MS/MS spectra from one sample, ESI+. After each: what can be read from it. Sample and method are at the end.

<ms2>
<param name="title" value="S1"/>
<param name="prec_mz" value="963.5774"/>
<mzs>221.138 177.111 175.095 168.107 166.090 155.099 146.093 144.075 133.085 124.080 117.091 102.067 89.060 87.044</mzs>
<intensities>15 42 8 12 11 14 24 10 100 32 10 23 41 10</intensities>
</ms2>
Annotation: Small ions: 89.060 C4H9O2+, 87.044 C4H7O2+. Commonly read as 89.060 (polyethylene glycol unit), though other structures fit. Eluted at 4.9 min.

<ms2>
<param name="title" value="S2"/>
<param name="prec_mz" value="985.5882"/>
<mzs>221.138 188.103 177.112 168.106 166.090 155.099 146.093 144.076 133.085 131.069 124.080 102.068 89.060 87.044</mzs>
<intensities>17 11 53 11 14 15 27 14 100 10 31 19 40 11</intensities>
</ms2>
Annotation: Small ions: 89.060 C4H9O2+, 87.044 C4H7O2+. Commonly read as 89.060 (polyethylene glycol unit), though other structures fit. Eluted at 4.9 min.

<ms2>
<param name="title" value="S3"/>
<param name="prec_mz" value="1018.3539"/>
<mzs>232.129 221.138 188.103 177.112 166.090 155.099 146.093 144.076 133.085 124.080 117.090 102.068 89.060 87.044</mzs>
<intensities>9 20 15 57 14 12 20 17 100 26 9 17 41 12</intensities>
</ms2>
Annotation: Small ions: 89.060 C4H9O2+, 87.044 C4H7O2+. Commonly read as 89.060 (polyethylene glycol unit), though other structures fit. Eluted at 4.9 min.

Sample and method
Organism: Homo sapiens
Instrument: impact
Study design: Metabolomics of intestinal biopsies from people with inflammatory bowel disease (IBD), sampled at several time points. Runs include blanks, solvent tests, standard mixes and a pooled QC alongside the biopsy samples.
Run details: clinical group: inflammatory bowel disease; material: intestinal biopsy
